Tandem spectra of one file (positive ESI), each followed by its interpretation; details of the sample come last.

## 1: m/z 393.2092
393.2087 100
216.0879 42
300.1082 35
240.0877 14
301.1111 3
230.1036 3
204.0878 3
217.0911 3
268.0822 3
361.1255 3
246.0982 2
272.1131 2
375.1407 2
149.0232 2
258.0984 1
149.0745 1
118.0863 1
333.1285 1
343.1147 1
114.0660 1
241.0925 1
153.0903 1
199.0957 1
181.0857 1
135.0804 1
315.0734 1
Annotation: Best ion formula, uncertain: C16H34NaO9+. Another ion of the same compound would help confirm this. Retention time: 2.4 min.

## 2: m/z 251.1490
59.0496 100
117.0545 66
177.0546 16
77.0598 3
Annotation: C11H23O6+; most likely C11H22O6 as [M+H]+. No structure assigned. Retention time: 2.6 min.
Annotated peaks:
  59.0496 C3H7O+ (C8H16O5 lost)
  117.0545 C5H9O3+ (C6H14O3 lost)

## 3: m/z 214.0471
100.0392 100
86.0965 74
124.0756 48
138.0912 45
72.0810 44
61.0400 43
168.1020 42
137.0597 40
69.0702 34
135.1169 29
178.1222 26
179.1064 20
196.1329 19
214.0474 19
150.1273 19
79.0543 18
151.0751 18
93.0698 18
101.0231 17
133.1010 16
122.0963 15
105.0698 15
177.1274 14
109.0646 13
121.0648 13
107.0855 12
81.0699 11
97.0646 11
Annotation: Best ion formula, uncertain: C10H9NNaO3+. Another ion of the same compound would help confirm this. Much of the strong signal is not assigned to this ion. Retention time: 2.3 min.

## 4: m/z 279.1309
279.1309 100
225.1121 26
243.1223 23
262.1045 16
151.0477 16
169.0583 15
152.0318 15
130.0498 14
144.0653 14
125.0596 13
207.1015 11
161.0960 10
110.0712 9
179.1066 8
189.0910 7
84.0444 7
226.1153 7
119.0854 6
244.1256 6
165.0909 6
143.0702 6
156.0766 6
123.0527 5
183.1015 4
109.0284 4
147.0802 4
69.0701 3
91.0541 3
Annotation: C12H20N2NaO4+; most likely C12H20N2O4 as [M+Na]+. No structure assigned. Class: Carboxylic acids and derivatives. This scan alone may not settle the call. Retention time: 2.6 min.
Annotated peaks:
  69.0701 C5H9+
  84.0444 C4H6NO+ (C8H14NNaO3 lost)
  91.0541 C7H7+ (C5H13N2NaO4 lost)
  109.0284 C6H5O2+ (C6H15N2NaO2 lost)
  119.0854 C9H11+ (C3H9N2NaO4 lost)
  123.0527 C4H8N2NaO+ (C8H12O3 lost)
  125.0596 C7H9O2+ (C5H11N2NaO2 lost)
  130.0498 C5H8NO3+ (C7H12NNaO lost)
  143.0702 C7H11O3+ (C5H9N2NaO lost)
  144.0653 C6H10NO3+ (C6H10NNaO lost)
  147.0802 C10H11O+ (C2H9N2NaO3 lost)
  151.0477 C5H8N2NaO2+ (C7H12O2 lost)
  152.0318 C5H7NNaO3+ (C7H13NO lost)
  161.0960 C11H13O+ (CH7N2NaO3 lost)
  165.0909 C10H13O2+ (C2H7N2NaO2 lost)
  169.0583 C5H10N2NaO3+ (C7H10O lost)
  179.1066 C11H15O2+ (CH5N2NaO2 lost)
  183.1015 C10H15O3+ (C2H5N2NaO lost)
  189.0910 C12H13O2+ (H7N2NaO2 lost)
  207.1015 C12H15O3+ (H5N2NaO lost)
  225.1121 C12H17O4+ (H3N2Na lost)
  262.1045 C12H17NNaO4+ (NH3 lost)
  279.1309 precursor

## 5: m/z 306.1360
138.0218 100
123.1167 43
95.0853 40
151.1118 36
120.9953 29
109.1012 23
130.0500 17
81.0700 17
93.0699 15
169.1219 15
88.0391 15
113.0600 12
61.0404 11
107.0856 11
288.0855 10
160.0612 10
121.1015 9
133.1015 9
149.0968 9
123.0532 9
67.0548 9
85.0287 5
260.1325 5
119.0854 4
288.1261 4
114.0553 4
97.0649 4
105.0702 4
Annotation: Candidate ion formulas, none certain: C13H24NO5S+ 0.52. If right, neutral C13H23NO5S, [M+H]+. Under C13H24NO5S+: fragment formulas: 288.1261 C13H22NO4S+, 260.1325 C12H22NO3S+, 169.1219 C10H17O2+, 160.0612 C6H10NO4+, 151.1118 C10H15O+, 149.0968 C10H13O+, 138.0218 C3H8NO3S+, 133.1015 C10H13+, 130.0500 C5H8NO3+, 123.1167 C9H15+, 121.1015 C9H13+, 120.9953 C3H5O3S+, 119.0854 C9H11+, 114.0553 C5H8NO2+, 113.0600 C6H9O2+, 109.1012 C8H13+, 107.0856 C8H11+, 105.0702 C8H9+, 97.0649 C6H9O+, 95.0853 C7H11+, 93.0699 C7H9+, 88.0391 C3H6NO2+, 85.0287 C4H5O2+, 81.0700 C6H9+, 67.0548 C5H7+. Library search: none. Retention time: 2.6 min.

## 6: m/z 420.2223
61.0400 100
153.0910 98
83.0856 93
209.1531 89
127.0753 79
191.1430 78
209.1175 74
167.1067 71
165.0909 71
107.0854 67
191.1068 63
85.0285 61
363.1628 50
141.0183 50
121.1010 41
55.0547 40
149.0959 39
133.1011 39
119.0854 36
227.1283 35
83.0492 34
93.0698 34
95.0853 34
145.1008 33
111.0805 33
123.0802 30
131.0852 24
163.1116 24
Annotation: C19H34NO9+; most likely C19H30O9 as [M+NH4]+. No structure assigned. Retention time: 2.4 min.
Annotated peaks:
  55.0547 C4H7+
  83.0492 C5H7O+
  83.0856 C6H11+
  85.0285 C4H5O2+
  93.0698 C7H9+
  95.0853 C7H11+
  107.0854 C8H11+
  111.0805 C7H11O+
  119.0854 C9H11+
  121.1010 C9H13+
  123.0802 C8H11O+
  127.0753 C7H11O2+
  131.0852 C10H11+
  133.1011 C10H13+
  141.0183 C6H5O4+
  145.1008 C11H13+
  149.0959 C10H13O+
  153.0910 C9H13O2+
  163.1116 C11H15O+
  165.0909 C10H13O2+
  167.1067 C10H15O2+
  191.1068 C12H15O2+
  191.1430 C13H19O+
  209.1175 C12H17O3+
  209.1531 C13H21O2+
  227.1283 C12H19O4+ (C7H15NO5 lost)

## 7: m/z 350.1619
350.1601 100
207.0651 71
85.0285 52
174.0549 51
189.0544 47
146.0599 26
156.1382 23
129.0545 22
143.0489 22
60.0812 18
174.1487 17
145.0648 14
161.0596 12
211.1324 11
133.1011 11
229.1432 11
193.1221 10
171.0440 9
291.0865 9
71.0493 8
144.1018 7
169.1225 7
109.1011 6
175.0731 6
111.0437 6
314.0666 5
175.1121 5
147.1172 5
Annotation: Low-mass fragments fit 174.1487 C9H20NO2+, 169.1225 C10H17O2+, 156.1382 C9H18NO+, 147.1172 C11H15+, 144.1018 C7H14NO2+, 133.1011 C10H13+, 129.0545 C6H9O3+, 109.1011 C8H13+, 85.0285 C4H5O2+, 71.0493 C4H7O+, 60.0812 C3H10N+. Commonly read as 85.0285 (the acylcarnitine marker), though other structures fit. Candidate ion formulas, none certain: C15H28NO6S+ 0.09. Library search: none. Retention time: 2.4 min.

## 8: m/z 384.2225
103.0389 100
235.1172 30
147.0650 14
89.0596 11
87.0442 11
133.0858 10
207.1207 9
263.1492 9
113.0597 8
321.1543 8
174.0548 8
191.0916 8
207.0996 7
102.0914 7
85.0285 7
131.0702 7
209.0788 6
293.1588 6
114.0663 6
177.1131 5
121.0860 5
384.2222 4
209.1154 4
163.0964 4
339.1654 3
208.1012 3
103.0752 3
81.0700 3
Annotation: Best ion formula, uncertain: C16H34NO9+. Retention time: 2.5 min.
Annotated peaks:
  85.0285 C4H5O2+
  87.0442 C4H7O2+
  89.0596 C4H9O2+
  103.0389 C4H7O3+
  113.0597 C6H9O2+
  121.0860 C5H13O3+
  131.0702 C6H11O3+
  133.0858 C6H13O3+
  147.0650 C6H11O4+
  174.0548 C10H8NO2+
  191.0916 C8H15O5+ (C8H19NO4 lost)
  235.1172 C10H19O6+ (C6H15NO3 lost)
  263.1492 C12H23O6+ (C4H11NO3 lost)
  293.1588 C13H25O7+ (C3H9NO2 lost)
  321.1543 C14H25O8+ (C2H9NO lost)
  384.2222 precursor
Ranked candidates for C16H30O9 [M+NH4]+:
  CCOC(=O)COCCOCCOCCOCCOCC(=O)OCC, p=22%
  CC(C)(C)OC(=O)COCCOCCOCCOCCOCC(=O)O, p=8%
  none of these, p=70%

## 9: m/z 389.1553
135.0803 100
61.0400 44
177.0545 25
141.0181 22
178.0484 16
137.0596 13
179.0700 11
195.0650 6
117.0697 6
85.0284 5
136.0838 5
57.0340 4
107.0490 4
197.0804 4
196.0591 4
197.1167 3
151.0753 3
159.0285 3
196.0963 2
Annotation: Candidate ion formulas, none certain: C16H25N2O9+ 0.61. If right, neutral C16H24N2O9, [M+H]+. Under C16H25N2O9+: fragments: 195.0650 C10H11O4+, 179.0700 C10H11O3+, 177.0545 C10H9O3+, 141.0181 C6H5O4+, 137.0596 C8H9O2+, 135.0803 C9H11O+, 117.0697 C9H9+, 85.0284 C4H5O2+, 57.0340 C3H5O+. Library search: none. Retention time: 2.4 min.

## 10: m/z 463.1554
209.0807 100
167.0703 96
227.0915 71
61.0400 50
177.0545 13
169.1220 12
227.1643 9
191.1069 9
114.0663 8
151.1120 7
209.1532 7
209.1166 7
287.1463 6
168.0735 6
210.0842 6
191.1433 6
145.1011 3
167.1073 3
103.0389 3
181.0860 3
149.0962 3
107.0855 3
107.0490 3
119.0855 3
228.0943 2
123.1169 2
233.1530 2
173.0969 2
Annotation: Candidate ion formulas, none certain: C18H27N2O12+ 0.74. If right, neutral C18H26N2O12, [M+H]+. Under C18H27N2O12+: fragments: 227.1643 C13H23O3+, 227.0915 C11H15O5+, 209.1532 C13H21O2+, 209.1166 C12H17O3+, 209.0807 C11H13O4+, 191.1433 C13H19O+, 191.1069 C12H15O2+, 177.0545 C10H9O3+, 169.1220 C10H17O2+, 167.0703 C9H11O3+, 151.1120 C10H15O+. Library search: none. Retention time: 2.4 min.

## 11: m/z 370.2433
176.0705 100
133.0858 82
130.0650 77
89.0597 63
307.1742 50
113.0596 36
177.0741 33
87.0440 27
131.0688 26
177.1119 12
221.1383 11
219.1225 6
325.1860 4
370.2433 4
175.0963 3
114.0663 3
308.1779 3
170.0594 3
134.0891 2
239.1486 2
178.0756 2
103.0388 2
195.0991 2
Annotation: Best ion formula, uncertain: C16H36NO8+. Another ion of the same compound would help confirm this. Retention time: 2.5 min.
Annotated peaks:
  87.0440 C4H7O2+
  89.0597 C4H9O2+
  113.0596 C6H9O2+
  130.0650 C9H8N+
  133.0858 C6H13O3+
  176.0705 C10H10NO2+ (C6H26O6 lost)
  177.1119 C8H17O4+ (C8H19NO4 lost)
  221.1383 C10H21O5+ (C6H15NO3 lost)
  307.1742 C14H27O7+ (C2H9NO lost)
  325.1860 C14H29O8+ (C2H7N lost)
  370.2433 precursor

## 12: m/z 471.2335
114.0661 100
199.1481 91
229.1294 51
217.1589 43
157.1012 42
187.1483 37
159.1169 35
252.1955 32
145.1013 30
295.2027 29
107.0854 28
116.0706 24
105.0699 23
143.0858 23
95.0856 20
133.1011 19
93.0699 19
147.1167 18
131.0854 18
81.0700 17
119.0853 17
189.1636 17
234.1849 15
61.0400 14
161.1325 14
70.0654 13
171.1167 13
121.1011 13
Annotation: Mass differences fit C6H8O6 to 295.2027. Low-mass fragments fit 171.1167 C13H15+, 161.1325 C12H17+, 159.1169 C12H15+, 157.1012 C12H13+, 147.1167 C11H15+, 145.1013 C11H13+, 143.0858 C11H11+, 133.1011 C10H13+, 131.0854 C10H11+, 121.1011 C9H13+, 119.0853 C9H11+, 116.0706 C5H10NO2+, 114.0661 C4H8N3O+, 107.0854 C8H11+, 105.0699 C8H9+, 95.0856 C7H11+, 93.0699 C7H9+, 81.0700 C6H9+, 70.0654 C4H8N+. Formula: undetermined. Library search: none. Retention time: 2.5 min.

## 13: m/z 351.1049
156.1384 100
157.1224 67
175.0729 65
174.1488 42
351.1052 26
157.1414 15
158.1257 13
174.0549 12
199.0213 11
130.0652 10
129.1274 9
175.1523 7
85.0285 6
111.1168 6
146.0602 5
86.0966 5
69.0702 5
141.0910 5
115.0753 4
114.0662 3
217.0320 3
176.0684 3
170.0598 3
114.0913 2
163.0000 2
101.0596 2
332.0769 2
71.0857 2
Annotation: Mass differences fit C6H8O6 to 175.0729. Low-mass fragments fit 174.1488 C9H20NO2+, 157.1224 C9H17O2+, 130.0652 C9H8N+, 129.1274 C8H17O+, 111.1168 C8H15+, 86.0966 C5H12N+, 85.0285 C4H5O2+. Formula: undetermined. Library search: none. Retention time: 2.3 min.

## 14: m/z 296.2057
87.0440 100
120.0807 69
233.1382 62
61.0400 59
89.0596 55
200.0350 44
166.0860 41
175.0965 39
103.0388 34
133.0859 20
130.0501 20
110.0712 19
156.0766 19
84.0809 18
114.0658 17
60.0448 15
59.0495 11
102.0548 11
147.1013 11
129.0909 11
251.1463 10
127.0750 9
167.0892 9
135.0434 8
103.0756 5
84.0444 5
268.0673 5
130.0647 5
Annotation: Best ion formula, uncertain: C13H30NO6+. Another ion of the same compound would help confirm this. Retention time: 2.3 min.
Annotated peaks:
  59.0495 C3H7O+
  60.0448 C2H6NO+
  84.0444 C4H6NO+
  84.0809 C5H10N+
  87.0440 C4H7O2+
  89.0596 C4H9O2+
  102.0548 C4H8NO2+ (C9H22O4 lost)
  103.0388 C4H7O3+ (C9H23NO3 lost)
  103.0756 C5H11O2+ (C8H19NO4 lost)
  120.0807 C8H10N+ (C5H20O6 lost)
  127.0750 C7H11O2+ (C6H19NO4 lost)
  129.0909 C7H13O2+ (C6H17NO4 lost)
  130.0501 C5H8NO3+ (C8H22O3 lost)
  130.0647 C9H8N+ (C4H22O6 lost)
  133.0859 C6H13O3+ (C7H17NO3 lost)
  135.0434 C8H7O2+ (C5H23NO4 lost)
  147.1013 C7H15O3+ (C6H15NO3 lost)
  233.1382 C11H21O5+ (C2H9NO lost)

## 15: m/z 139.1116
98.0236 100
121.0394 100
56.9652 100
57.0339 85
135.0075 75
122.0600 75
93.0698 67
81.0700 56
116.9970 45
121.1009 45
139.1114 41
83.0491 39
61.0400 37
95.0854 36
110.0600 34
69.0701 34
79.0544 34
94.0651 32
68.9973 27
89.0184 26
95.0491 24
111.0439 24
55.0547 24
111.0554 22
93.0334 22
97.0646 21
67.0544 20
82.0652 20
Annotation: C9H15O+; most likely C9H14O as [M+H]+. No structure assigned. Much of the strong signal is not assigned to this ion. Retention time: 2.6 min.

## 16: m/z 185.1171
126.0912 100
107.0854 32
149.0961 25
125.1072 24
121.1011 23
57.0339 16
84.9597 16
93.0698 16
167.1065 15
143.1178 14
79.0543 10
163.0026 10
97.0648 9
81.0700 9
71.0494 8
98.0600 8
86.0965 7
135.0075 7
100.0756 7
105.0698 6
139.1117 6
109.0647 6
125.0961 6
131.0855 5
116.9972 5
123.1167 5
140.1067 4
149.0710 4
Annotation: C10H17O3+; most likely C10H16O3 as [M+H]+. No structure assigned. Much of the strong signal is not assigned to this ion. Retention time: 2.5 min.

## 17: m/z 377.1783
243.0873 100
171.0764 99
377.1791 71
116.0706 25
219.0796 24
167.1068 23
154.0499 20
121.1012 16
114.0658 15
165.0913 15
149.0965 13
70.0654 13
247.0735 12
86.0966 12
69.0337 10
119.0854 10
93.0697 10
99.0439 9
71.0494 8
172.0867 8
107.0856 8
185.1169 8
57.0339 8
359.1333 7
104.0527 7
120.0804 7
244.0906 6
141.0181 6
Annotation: Low-mass fragments fit 172.0867 C10H10N3+, 171.0764 C7H11N2O3+, 165.0913 C10H13O2+, 154.0499 C7H8NO3+, 149.0965 C10H13O+, 121.1012 C9H13+, 120.0804 C8H10N+, 119.0854 C9H11+, 116.0706 C5H10NO2+, 114.0658 C4H8N3O+, 107.0856 C8H11+, 99.0439 C5H7O2+, 93.0697 C7H9+, 86.0966 C5H12N+, 71.0494 C4H7O+, 70.0654 C4H8N+, 69.0337 C4H5O+, 57.0339 C3H5O+. Formula: undetermined. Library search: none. Retention time: 2.5 min.

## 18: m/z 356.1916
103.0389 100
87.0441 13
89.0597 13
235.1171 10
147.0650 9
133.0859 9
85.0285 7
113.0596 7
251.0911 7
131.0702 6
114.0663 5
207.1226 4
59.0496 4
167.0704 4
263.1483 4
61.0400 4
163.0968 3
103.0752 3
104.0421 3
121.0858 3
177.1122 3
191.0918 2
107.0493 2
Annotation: Reads as magnesium adduct ion (MgC16H30NO6+). Retention time: 2.5 min.

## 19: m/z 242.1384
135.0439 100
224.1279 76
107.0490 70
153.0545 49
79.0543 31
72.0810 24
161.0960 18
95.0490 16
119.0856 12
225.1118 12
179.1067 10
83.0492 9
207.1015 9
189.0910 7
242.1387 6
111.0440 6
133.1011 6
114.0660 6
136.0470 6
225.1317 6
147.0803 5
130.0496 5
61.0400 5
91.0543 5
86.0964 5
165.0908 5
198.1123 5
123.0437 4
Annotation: The ion is C12H20NO4+. Retention time: 2.4 min.
Annotated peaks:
  72.0810 C4H10N+ (C8H10O4 lost)
  79.0543 C6H7+ (C6H13NO4 lost)
  83.0492 C5H7O+ (C7H13NO3 lost)
  86.0964 C5H12N+ (C7H8O4 lost)
  91.0543 C7H7+ (C5H13NO4 lost)
  95.0490 C6H7O+ (C6H13NO3 lost)
  107.0490 C7H7O+ (C5H13NO3 lost)
  111.0440 C6H7O2+ (C6H13NO2 lost)
  119.0856 C9H11+ (C3H9NO4 lost)
  123.0437 C7H7O2+ (C5H13NO2 lost)
  130.0496 C5H8NO3+ (C7H12O lost)
  133.1011 C10H13+ (C2H7NO4 lost)
  147.0803 C10H11O+ (C2H9NO3 lost)
  153.0545 C8H9O3+ (C4H11NO lost)
  161.0960 C11H13O+ (CH7NO3 lost)
  165.0908 C10H13O2+ (C2H7NO2 lost)
  179.1067 C11H15O2+ (CH5NO2 lost)
  189.0910 C12H13O2+ (2 H2O + NH3 lost)
  198.1123 C10H16NO3+ (C2H4O lost)
  207.1015 C12H15O3+ (H2O + NH3 lost)
  224.1279 C12H18NO3+ (H2O lost)
  225.1118 C12H17O4+ (NH3 lost)
  242.1387 precursor

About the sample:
Species: Homo sapiens
Mass spectrometer: Q Exactive
Material: urine
Method: C18 RP-UHPLC, positive mode, Q Exactive
Clinical group: no diabetes, overweight
Title: IIN - Seed Urine Data
